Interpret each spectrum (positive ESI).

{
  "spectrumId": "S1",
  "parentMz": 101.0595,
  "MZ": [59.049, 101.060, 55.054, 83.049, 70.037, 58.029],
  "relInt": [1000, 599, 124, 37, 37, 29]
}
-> Ion formula C5H9O2+; adduct and structure open. It comes off at 18.9 min.
Fragment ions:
  55.054 C4H7+ (loss of CH2O2)
  59.049 C3H7O+ (loss of C2H2O)
  101.060 C5H9O2+ precursor
Chance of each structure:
  0.30 3-hydroxyisovaleric acid, CC(C)(O)CC(=O)O as [M+H-H2O]+
  0.07 Acetylacetone, CC(=O)CC(C)=O as [M+H]+
  0.04 CCC(=O)C(C)=O as [M+H]+
  0.03 5-valerolactone, O=C1CCCCO1 as [M+H]+
  0.56 none of these

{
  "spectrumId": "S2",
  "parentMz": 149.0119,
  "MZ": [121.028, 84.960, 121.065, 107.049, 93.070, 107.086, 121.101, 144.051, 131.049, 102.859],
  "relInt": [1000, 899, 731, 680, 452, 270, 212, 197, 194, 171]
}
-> Formula: undetermined. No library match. It comes off at 19.6 min.

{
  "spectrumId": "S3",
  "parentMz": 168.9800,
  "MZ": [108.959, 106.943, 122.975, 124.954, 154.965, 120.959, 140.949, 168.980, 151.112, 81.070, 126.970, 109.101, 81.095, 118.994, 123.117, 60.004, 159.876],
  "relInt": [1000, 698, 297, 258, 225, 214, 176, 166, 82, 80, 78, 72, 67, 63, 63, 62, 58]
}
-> Reads as inorganic or metal-containing ion. It comes off at 20.1 min.

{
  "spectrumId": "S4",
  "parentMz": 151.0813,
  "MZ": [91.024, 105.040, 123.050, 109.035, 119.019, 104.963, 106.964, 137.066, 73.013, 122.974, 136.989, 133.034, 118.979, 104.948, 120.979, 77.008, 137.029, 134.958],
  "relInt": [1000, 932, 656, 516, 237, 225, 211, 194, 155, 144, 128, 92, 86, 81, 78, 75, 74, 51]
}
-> Precursor loses C2H4 to 123.050, C3H6 to 109.035, C2H6O to 105.040. Formula: undetermined. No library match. It comes off at 24.3 min.

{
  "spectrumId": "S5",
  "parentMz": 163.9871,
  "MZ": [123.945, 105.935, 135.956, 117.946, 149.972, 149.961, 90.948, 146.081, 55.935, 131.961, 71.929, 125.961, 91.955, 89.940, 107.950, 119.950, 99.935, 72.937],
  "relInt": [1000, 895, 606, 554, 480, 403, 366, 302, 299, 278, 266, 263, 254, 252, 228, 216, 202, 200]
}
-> Reads as inorganic or metal-containing ion. It comes off at 25.5 min.

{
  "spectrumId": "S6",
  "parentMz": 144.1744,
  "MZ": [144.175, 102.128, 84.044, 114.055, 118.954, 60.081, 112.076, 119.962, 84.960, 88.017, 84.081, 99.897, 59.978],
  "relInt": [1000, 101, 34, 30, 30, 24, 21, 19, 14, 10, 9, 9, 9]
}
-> Ion C9H22N+, likely [M+H]+ of C9H21N; structure open. It comes off at 25.5 min.

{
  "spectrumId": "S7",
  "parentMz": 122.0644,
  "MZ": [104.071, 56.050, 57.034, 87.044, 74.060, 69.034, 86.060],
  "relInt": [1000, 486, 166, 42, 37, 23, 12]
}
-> Formula: undetermined. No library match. It comes off at 29.9 min.

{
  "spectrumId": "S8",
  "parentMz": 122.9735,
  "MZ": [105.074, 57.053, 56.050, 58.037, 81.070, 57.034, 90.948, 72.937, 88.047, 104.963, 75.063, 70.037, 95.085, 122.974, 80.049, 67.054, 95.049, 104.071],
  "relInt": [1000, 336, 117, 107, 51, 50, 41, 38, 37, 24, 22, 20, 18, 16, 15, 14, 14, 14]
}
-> Formula: undetermined. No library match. It comes off at 29.9 min.

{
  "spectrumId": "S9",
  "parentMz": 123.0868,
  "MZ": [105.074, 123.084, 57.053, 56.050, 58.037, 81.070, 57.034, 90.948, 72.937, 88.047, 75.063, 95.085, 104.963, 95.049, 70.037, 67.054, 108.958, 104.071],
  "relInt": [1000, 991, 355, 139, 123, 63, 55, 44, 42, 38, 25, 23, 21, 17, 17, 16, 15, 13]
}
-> Formula: undetermined. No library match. It comes off at 30.0 min.

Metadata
Acquired on: Q Exactive HF
Extract: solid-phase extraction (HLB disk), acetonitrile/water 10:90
Setting: river, Luxembourg monitoring
Material: river surface water
Method: LC-HRMS Q Exactive HF, positive mode
Title: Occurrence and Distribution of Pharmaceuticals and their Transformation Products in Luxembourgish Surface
